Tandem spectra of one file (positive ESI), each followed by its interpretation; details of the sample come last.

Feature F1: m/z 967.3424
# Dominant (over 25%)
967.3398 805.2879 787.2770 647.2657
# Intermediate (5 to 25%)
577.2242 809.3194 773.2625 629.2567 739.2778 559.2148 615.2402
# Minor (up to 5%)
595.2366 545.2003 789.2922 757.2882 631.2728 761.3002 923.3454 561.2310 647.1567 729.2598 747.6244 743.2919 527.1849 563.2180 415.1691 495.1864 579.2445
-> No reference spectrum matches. No confident formula. Losses from the precursor: C6H10O5 to 805.2879, C6H12O6 to 787.2770. Eluted at 5.8 min.

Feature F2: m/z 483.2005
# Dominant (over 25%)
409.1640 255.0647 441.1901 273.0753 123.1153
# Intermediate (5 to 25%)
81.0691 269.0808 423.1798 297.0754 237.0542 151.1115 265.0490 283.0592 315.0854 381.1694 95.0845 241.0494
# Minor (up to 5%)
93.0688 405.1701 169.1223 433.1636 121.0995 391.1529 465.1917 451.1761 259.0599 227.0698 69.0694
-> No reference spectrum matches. Tentative formulas, best first: C27H31O8+ (score 0.82, explains 87%); C19H35N2O10S+ (score 0.11, explains 87%). Assuming C27H31O8+: fragment formulas: 441.1901 C25H29O7+, 423.1798 C25H27O6+, 409.1640 C24H25O6+, 405.1701 C25H25O5+, 381.1694 C23H25O5+, 315.0854 C17H15O6+, 297.0754 C17H13O5+, 283.0592 C16H11O5+, 273.0753 C15H13O5+, 269.0808 C16H13O4+, 265.0490 C16H9O4+, 255.0647 C15H11O4+, 241.0494 C14H9O4+, 237.0542 C15H9O3+, 169.1223 C10H17O2+, 151.1115 C10H15O+, 95.0845 C7H11+, 93.0688 C7H9+, 81.0691 C6H9+. Losses from the precursor: C2H2O to 441.1901, C2H4O2 to 423.1798. Eluted at 5.8 min.

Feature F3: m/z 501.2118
# Dominant (over 25%)
273.0751 [C15H13O5+] 123.1169 [C9H15+] 427.1737 [C24H27O7+ loss of C3H6O2] 255.0650 [C15H11O4+] 165.0545 [C9H9O3+] 409.1640 [C24H25O6+ loss of C3H8O3] 81.0703 [C6H9+] 441.1912 [C25H29O7+ loss of C2H4O2]
# Intermediate (5 to 25%)
109.0286 [C6H5O2+] 169.1221 [C10H17O2+] 301.1440 [C18H21O4+] 151.1117 [C10H15O+] 153.0909 [C9H13O2+] 459.2002 [C25H31O8+ loss of C2H2O] 315.0853 [C17H15O6+ loss of C10H18O3] 187.1326 [C10H19O3+] 331.1748 [C16H27O7+ loss of C11H6O2] 241.0484 [C14H9O4+] 381.1689 [C23H25O5+ loss of C4H8O4] 283.0604 [C16H11O5+] 237.0534 [C15H9O3+] 93.0702 [C7H9+] 107.0860 [C8H11+] 231.0648 [C13H11O4+] 297.0764 [C17H13O5+] 205.0485 [C11H9O4+] 95.0857 [C7H11+] 259.0601 [C14H11O5+]
-> Tentative composition C27H33O9+. Eluted at 5.8 min.

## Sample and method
Species: Fraxinus pennsylvanica
Acquired on: Orbitrap Fusion
Setting: botanical garden, adult live plants
Material: leaf
Study: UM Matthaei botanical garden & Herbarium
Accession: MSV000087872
